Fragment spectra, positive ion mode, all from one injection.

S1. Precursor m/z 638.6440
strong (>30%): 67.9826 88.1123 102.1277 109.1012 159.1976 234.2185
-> Ion formula probably C41H84NO3+. RT 1191 s. Energy setting: 30.
Peaks: 109.1012 = C8H13+

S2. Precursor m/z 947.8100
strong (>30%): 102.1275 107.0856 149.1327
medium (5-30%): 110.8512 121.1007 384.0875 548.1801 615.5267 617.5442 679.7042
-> Ion formula probably C58H108NO8+. What was isolated is the M+1 isotope of that ion. The spectrum may be mixed. RT 1189 s. Energy setting: 30.

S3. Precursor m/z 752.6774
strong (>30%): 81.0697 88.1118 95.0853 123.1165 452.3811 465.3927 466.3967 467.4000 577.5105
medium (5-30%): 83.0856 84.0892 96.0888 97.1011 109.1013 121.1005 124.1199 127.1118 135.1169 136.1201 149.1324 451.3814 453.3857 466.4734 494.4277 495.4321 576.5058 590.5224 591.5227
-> Ion formula probably C46H90NO6+. A better scan would help confirm this. RT 1190 s. Energy setting: 30.

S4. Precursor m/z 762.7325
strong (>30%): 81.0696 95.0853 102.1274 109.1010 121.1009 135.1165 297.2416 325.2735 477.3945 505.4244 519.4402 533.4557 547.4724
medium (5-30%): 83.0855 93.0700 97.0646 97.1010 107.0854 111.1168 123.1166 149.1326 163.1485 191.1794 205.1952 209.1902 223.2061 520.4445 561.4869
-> Fragments with one fitting formula: 149.1326 C11H17+, 135.1165 C10H15+, 123.1166 C9H15+, 121.1009 C9H13+, 111.1168 C8H15+, 109.1010 C8H13+, 107.0854 C8H11+, 102.1274 C6H16N+, 97.1010 C7H13+, 97.0646 C6H9O+, 95.0853 C7H11+, 93.0700 C7H9+, 83.0855 C6H11+, 81.0696 C6H9+. The spectrum may be mixed. RT 1190 s. Energy setting: 30.

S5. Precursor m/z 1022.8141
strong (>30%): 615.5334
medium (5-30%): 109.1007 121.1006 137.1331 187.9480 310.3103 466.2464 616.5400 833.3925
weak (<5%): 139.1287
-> Fragments with one fitting formula: 121.1006 C9H13+, 109.1007 C8H13+. RT 1189 s. Energy setting: 30.

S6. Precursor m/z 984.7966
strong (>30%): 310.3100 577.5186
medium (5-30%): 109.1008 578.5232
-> [M+H]+ of C57H110NO9P; a weak lead is CCCCCCCCC=CCCCCCCCCCCCCCC(=O)OC(COC(=O)CCCCCCCCC)COP(=O)(O)OCCNC(=O)CCCCCCCCCCCCCCCCC or something close to it. RT 1190 s. Energy setting: 30.
Possible structures for C57H110NO9P [M+H]+ (probability): CCCCCCCCC=CCCCCCCCC(=O)OC(COC(=O)CCCCCCCCCCCCCCC)COP(=O)(O)OCCNC(=O)CCCCCCCCCCCCCCCCC: 0.30; CCCCCCC=CCCCCCCCCCC(=O)OCC(COP(=O)(O)OCCNC(=O)CCCCCCCCCCCCCCCCC)OC(=O)CCCCCCCCCCCCCCC: 0.17; CCCCCCCCC=CCCCCCCCCCCCCCCCC(=O)OC(COC(=O)CCCCCCC)COP(=O)(O)OCCNC(=O)CCCCCCCCCCCCCCCCC: 0.04; CCCCCCCCC=CCCCCCCCCCCCCCC(=O)OC(COC(=O)CCCCCCCCC)COP(=O)(O)OCCNC(=O)CCCCCCCCCCCCCCCCC: 0.04; not listed: 0.45
Peaks: 577.5186 = C37H69O4+; 310.3100 = C20H40NO+; 109.1008 = C8H13+

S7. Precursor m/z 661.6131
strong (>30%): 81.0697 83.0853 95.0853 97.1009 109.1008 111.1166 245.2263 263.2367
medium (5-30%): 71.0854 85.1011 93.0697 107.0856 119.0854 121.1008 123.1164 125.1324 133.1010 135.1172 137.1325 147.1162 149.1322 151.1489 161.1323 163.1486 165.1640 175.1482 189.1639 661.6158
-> Ion formula probably C43H81O4+. RT 1189 s. Energy setting: 30.
Peaks: 661.6158 = precursor; 263.2367 = C18H31O+; 245.2263 = C18H29+; 189.1639 = C14H21+; 175.1482 = C13H19+; 165.1640 = C12H21+; 163.1486 = C12H19+; 161.1323 = C12H17+; 149.1322 = C11H17+; 147.1162 = C11H15+; 137.1325 = C10H17+; 135.1172 = C10H15+; 133.1010 = C10H13+; 125.1324 = C9H17+; 123.1164 = C9H15+; 121.1008 = C9H13+; 119.0854 = C9H11+; 111.1166 = C8H15+; 109.1008 = C8H13+; 107.0856 = C8H11+; 97.1009 = C7H13+; 95.0853 = C7H11+; 93.0697 = C7H9+; 85.1011 = C6H13+; 83.0853 = C6H11+; 81.0697 = C6H9+; 71.0854 = C5H11+

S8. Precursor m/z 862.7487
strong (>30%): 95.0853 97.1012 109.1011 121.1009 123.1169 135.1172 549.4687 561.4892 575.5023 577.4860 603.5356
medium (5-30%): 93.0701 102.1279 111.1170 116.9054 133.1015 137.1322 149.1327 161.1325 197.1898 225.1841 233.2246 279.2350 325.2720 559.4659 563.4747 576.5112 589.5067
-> Ion formula probably C53H100NO7+. A better scan would help confirm this. RT 1191 s. Energy setting: 30.
Peaks: 589.5067 = C37H67NO4+•; 576.5112 = C37H68O4+•; 575.5023 = C37H67O4+; 325.2720 = C20H37O3+; 225.1841 = C14H25O2+; 197.1898 = C13H25O+; 161.1325 = C12H17+; 149.1327 = C11H17+; 137.1322 = C10H17+; 135.1172 = C10H15+; 133.1015 = C10H13+; 123.1169 = C9H15+; 121.1009 = C9H13+; 111.1170 = C8H15+; 109.1011 = C8H13+; 97.1012 = C7H13+; 95.0853 = C7H11+; 93.0701 = C7H9+

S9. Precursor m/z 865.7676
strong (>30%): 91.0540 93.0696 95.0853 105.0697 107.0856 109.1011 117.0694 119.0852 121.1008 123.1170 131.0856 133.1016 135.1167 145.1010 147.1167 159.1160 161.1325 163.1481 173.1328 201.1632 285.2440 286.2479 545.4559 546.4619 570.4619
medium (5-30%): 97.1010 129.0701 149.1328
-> Ion formula probably C53H102NO7+. What was isolated is the M+1 isotope of that ion. The spectrum may be mixed. RT 1188 s. Energy setting: 30.

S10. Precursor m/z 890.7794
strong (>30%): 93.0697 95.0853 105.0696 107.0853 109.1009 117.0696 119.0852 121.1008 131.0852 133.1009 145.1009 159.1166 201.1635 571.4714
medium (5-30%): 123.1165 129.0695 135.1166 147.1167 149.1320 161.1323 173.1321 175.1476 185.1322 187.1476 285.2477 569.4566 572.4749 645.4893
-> Ion formula probably C55H104NO7+. The spectrum may be mixed. RT 1191 s. Energy setting: 30.
Peaks: 201.1635 = C15H21+; 187.1476 = C14H19+; 185.1322 = C14H17+; 175.1476 = C13H19+; 173.1321 = C13H17+; 161.1323 = C12H17+; 159.1166 = C12H15+; 149.1320 = C11H17+; 147.1167 = C11H15+; 145.1009 = C11H13+; 135.1166 = C10H15+; 133.1009 = C10H13+; 131.0852 = C10H11+; 129.0695 = C10H9+; 123.1165 = C9H15+; 121.1008 = C9H13+; 119.0852 = C9H11+; 117.0696 = C9H9+; 109.1009 = C8H13+; 107.0853 = C8H11+; 105.0696 = C8H9+; 95.0853 = C7H11+; 93.0697 = C7H9+

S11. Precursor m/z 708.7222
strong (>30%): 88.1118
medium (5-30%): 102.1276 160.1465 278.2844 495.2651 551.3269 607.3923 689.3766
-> Formula candidates: C46H94NO3+, score 0.80. If C46H94NO3+: fragment formulas: 278.2844 C19H36N+, 102.1276 C6H16N+, 88.1118 C5H14N+. RT 1191 s. Energy setting: 30.

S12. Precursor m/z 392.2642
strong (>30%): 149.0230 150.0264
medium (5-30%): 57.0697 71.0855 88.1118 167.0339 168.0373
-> Ion formula probably C19H38NO7+. This ion alone may not settle the call. The spectrum may be mixed. RT 1189 s. Energy setting: 30.
Peaks: 167.0339 = C8H7O4+; 149.0230 = C8H5O3+; 88.1118 = C5H14N+; 71.0855 = C5H11+; 57.0697 = C4H9+

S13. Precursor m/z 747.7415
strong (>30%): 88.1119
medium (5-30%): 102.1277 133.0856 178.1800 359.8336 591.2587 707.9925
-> Ion formula probably C49H96NO3+. What was isolated is the M+1 isotope of that ion. RT 1188 s. Energy setting: 30.

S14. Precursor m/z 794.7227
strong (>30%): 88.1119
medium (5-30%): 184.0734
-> Ion formula probably C49H96NO6+. RT 1190 s. Energy setting: 30.
Peaks: 88.1119 = C5H14N+

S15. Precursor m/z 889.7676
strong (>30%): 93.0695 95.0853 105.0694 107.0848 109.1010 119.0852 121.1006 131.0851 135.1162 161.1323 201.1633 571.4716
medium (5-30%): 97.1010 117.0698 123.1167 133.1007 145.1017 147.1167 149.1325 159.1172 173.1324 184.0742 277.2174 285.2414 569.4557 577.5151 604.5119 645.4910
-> Fragments with one fitting formula: 173.1324 C13H17+, 161.1323 C12H17+, 149.1325 C11H17+, 147.1167 C11H15+, 135.1162 C10H15+, 133.1007 C10H13+, 131.0851 C10H11+, 123.1167 C9H15+, 121.1006 C9H13+, 119.0852 C9H11+, 117.0698 C9H9+, 109.1010 C8H13+, 107.0848 C8H11+, 105.0694 C8H9+, 97.1010 C7H13+, 95.0853 C7H11+, 93.0695 C7H9+. RT 1191 s. Energy setting: 30.

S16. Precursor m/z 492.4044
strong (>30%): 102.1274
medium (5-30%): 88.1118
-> Ion formula probably C30H54NO4+. RT 1191 s. Energy setting: 30.
Peaks: 102.1274 = C6H16N+; 88.1118 = C5H14N+

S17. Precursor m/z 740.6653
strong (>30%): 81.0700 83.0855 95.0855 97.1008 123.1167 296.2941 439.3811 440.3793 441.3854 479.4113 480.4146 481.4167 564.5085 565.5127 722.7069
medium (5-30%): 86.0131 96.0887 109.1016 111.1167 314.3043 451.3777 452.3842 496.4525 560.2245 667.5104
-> Fragments with one fitting formula: 123.1167 C9H15+, 111.1167 C8H15+, 97.1008 C7H13+, 95.0855 C7H11+, 83.0855 C6H11+, 81.0700 C6H9+. RT 1190 s. Energy setting: 30.

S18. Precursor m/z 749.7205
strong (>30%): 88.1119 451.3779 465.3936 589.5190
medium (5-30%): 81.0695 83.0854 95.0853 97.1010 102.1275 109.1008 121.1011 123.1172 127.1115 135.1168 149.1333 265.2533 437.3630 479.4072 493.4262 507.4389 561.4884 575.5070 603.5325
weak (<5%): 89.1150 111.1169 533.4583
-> Fragments with one fitting formula: 135.1168 C10H15+, 127.1115 C8H15O+, 121.1011 C9H13+, 109.1008 C8H13+, 102.1275 C6H16N+, 97.1010 C7H13+, 95.0853 C7H11+, 88.1119 C5H14N+, 83.0854 C6H11+, 81.0695 C6H9+. RT 1189 s. Energy setting: 30.

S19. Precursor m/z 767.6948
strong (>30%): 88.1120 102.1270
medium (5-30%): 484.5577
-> Ion formula probably C47H92NO6+. What was isolated is the M+1 isotope of that ion. RT 1188 s. Energy setting: 30.

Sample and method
Organism or sample type: Caenorhabditis elegans
Instrument: Thermo Orbitrap ID-X Tribrid
Material: whole worms (day 1 adults)
Time: day 1 adult
Genotype: wild type
Method: positive mode lipidomics, C18
Medium: NGM plates with OP50, 51 mM NaCl
Sample: sample source: C.Elegans tissue
Data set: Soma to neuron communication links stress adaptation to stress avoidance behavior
